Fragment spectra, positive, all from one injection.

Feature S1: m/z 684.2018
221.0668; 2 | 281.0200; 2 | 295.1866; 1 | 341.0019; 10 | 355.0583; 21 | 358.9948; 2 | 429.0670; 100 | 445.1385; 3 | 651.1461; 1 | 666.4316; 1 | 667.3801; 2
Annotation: Likely siloxane background ion. This scan alone may not settle the call. Confidence 0.93. Eluted at 13.3 min.

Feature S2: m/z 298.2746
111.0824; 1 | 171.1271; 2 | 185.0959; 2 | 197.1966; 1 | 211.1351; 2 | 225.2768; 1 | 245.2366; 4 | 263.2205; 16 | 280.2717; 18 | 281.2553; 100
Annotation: Best ion formula, uncertain: C18H36NO2+. This scan alone may not settle the call. Much of the strong signal is not assigned to this ion. Eluted at 13.3 min.

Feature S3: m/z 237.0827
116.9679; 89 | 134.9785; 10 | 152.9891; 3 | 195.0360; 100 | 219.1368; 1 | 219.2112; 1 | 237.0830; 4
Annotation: Probably not a sample metabolite as such: calcium adduct ion, CaC8H21O3S+. Confidence 0.93. Eluted at 13.3 min.

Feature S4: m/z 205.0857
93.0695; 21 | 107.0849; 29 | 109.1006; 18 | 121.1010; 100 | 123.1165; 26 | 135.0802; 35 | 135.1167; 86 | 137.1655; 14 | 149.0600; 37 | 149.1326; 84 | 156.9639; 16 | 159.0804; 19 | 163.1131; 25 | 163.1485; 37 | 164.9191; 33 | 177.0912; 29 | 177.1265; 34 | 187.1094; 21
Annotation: Best ion formula, uncertain: C12H13O3+. Eluted at 13.3 min.

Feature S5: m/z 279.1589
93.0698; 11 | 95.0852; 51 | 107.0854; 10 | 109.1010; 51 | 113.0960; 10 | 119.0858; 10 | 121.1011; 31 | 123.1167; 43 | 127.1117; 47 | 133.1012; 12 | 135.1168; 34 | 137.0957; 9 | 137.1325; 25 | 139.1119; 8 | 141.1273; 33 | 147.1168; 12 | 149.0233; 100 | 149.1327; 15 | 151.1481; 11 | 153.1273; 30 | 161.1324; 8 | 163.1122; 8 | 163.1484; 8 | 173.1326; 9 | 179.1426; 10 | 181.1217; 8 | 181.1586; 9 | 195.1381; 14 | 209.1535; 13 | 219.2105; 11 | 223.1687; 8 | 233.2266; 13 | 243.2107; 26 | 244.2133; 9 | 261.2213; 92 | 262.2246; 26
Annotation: C16H23O4+; most likely C16H22O4 as [M+H]+. No structure assigned. Class: Benzene and substituted derivatives. Confidence 0.91. Eluted at 13.4 min.
Peak assignments: 223.1687: C14H23O2+ (C2O2 lost) | 209.1535: C13H21O2+ (C3H2O2 lost) | 195.1381: C12H19O2+ (C4H4O2 lost) | 181.1586: C12H21O+ (C4H2O3 lost) | 181.1217: C11H17O2+ (C5H6O2 lost) | 179.1426: C12H19O+ (C4H4O3 lost) | 173.1326: C13H17+ (C3H6O4 lost) | 163.1484: C12H19+ (C4H4O4 lost) | 163.1122: C11H15O+ (C5H8O3 lost) | 161.1324: C12H17+ (C4H6O4 lost) | 153.1273: C10H17O+ (C6H6O3 lost) | 151.1481: C11H19+ (C5H4O4 lost) | 149.1327: C11H17+ (C5H6O4 lost) | 149.0233: C8H5O3+ (C8H18O lost) | 147.1168: C11H15+ (C5H8O4 lost) | 141.1273: C9H17O+ (C7H6O3 lost) | 139.1119: C9H15O+ (C7H8O3 lost) | 137.1325: C10H17+ (C6H6O4 lost) | 137.0957: C9H13O+ (C7H10O3 lost) | 135.1168: C10H15+ (C6H8O4 lost) | 133.1012: C10H13+ (C6H10O4 lost) | 127.1117: C8H15O+ (C8H8O3 lost) | 123.1167: C9H15+ (C7H8O4 lost) | 121.1011: C9H13+ (C7H10O4 lost) | 119.0858: C9H11+ (C7H12O4 lost) | 113.0960: C7H13O+ (C9H10O3 lost) | 109.1010: C8H13+ (C8H10O4 lost) | 107.0854: C8H11+ (C8H12O4 lost) | 95.0852: C7H11+ (C9H12O4 lost) | 93.0698: C7H9+ (C9H14O4 lost)
Structure candidates for C16H22O4 [M+H]+, most likely first: Dibutyl phthalate, CCCCOC(=O)c1ccccc1C(=O)OCCCC, p=30% | Diisobutyl phthalate, CC(C)COC(=O)c1ccccc1C(=O)OCC(C)C, p=10% | MEHP, CCCCC(CC)COC(=O)c1ccccc1C(=O)O, p=4% | something else, p=56%

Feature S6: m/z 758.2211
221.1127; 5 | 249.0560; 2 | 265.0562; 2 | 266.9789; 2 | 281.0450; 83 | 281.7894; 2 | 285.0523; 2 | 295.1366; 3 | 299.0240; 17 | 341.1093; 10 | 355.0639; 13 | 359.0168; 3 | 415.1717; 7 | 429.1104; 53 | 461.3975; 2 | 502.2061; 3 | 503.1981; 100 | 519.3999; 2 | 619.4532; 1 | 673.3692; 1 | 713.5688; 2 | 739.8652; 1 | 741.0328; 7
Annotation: Likely siloxane background ion. This scan alone may not settle the call. Confidence 0.93. Eluted at 13.6 min.

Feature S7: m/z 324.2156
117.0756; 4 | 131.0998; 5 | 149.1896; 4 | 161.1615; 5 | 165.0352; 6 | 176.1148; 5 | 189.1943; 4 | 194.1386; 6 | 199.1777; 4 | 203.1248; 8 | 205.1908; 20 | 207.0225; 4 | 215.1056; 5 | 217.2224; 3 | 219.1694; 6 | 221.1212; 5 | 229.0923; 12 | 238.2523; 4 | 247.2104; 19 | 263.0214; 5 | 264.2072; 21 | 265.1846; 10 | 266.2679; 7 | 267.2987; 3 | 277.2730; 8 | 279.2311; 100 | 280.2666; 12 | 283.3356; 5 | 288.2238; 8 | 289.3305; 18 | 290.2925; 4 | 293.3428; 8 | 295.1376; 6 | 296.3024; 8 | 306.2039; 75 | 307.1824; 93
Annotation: Best ion formula, uncertain: C18H30NO4+. This scan alone may not settle the call. Much of the strong signal is not assigned to this ion. Eluted at 13.6 min.

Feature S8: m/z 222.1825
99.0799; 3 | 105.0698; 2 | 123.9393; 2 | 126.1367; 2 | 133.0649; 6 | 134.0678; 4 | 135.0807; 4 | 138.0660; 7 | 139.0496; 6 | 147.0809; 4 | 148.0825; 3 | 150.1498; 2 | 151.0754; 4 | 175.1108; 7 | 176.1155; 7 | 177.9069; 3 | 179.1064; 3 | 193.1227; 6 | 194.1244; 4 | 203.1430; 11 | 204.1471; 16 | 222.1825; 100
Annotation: Ion formula C12H25NNaO+; adduct and structure open. This ion alone may not settle the call. Eluted at 13.6 min.

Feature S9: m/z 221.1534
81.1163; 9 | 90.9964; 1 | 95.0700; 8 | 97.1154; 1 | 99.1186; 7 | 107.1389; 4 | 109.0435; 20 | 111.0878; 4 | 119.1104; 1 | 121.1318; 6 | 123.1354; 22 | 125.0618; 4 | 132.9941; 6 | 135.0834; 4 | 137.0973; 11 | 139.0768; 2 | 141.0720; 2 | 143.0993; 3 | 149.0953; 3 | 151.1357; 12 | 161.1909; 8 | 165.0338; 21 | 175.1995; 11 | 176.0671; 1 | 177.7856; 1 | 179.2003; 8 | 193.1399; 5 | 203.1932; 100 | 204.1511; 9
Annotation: Ion formula C14H21O2+; adduct and structure open. This scan alone may not settle the call. Much of the strong signal is not assigned to this ion. Eluted at 13.7 min.

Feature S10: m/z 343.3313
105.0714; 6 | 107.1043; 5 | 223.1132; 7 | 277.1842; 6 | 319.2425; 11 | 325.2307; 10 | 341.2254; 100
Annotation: Best ion formula, uncertain: C20H43N2O2+. This scan alone may not settle the call. Eluted at 13.7 min.

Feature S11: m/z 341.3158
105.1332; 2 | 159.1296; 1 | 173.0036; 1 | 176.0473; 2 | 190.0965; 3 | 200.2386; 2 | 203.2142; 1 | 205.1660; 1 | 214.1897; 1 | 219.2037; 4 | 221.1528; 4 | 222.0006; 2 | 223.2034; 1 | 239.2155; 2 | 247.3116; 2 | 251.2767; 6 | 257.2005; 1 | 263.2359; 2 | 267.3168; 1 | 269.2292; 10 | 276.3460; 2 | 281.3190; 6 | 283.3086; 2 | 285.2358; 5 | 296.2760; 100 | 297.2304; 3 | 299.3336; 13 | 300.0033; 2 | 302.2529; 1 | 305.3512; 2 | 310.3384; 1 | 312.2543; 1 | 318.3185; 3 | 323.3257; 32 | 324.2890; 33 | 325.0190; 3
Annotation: Best ion formula, uncertain: C20H41N2O2+. Eluted at 13.8 min.

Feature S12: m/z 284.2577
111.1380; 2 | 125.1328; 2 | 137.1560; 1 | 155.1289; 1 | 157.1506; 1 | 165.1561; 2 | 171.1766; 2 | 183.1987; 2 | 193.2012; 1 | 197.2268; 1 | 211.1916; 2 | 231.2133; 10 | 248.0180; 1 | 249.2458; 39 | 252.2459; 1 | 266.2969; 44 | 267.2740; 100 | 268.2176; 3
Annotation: Best ion formula, uncertain: C17H34NO2+. Much of the strong signal is not assigned to this ion. Eluted at 13.9 min.

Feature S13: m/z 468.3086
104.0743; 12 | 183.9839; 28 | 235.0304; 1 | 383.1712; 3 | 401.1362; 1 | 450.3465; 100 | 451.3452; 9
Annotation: Best ion formula, uncertain: C22H47NO7P+. This scan alone may not settle the call. Much of the strong signal is not assigned to this ion. Eluted at 13.9 min.

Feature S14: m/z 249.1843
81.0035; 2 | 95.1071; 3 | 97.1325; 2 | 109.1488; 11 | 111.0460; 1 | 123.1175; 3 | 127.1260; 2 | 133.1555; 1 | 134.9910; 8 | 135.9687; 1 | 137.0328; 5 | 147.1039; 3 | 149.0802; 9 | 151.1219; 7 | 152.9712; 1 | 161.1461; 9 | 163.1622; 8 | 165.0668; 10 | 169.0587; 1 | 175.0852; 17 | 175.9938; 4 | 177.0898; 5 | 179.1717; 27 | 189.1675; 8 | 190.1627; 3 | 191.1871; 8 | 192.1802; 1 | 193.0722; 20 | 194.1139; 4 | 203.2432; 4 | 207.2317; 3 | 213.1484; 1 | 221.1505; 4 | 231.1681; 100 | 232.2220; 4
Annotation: Ion formula C16H25O2+; adduct and structure open. This scan alone may not settle the call. Much of the strong signal is not assigned to this ion. Eluted at 13.9 min.

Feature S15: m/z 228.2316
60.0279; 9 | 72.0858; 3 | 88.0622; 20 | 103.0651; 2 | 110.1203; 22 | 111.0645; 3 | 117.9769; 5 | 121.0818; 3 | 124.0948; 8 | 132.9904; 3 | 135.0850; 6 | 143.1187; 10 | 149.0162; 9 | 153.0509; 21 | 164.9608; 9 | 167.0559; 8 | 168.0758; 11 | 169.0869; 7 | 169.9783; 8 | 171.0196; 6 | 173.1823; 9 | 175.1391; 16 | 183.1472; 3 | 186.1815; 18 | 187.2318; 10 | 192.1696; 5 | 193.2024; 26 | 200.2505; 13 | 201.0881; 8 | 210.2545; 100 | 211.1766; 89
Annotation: Best ion formula, uncertain: C14H30NO+. This scan alone may not settle the call. Much of the strong signal is not assigned to this ion. Eluted at 14.0 min.

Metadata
Organism or sample type: Homo sapiens
Acquired on: LTQ Orbitrap Velos
Preparation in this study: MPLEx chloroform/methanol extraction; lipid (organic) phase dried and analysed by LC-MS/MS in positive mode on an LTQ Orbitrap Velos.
Time: 12 hours
Method: lipidomics, positive mode
Treatment: MERS-CoV delta16 mutant infection
Material: Calu-3 2B4 cells
Title: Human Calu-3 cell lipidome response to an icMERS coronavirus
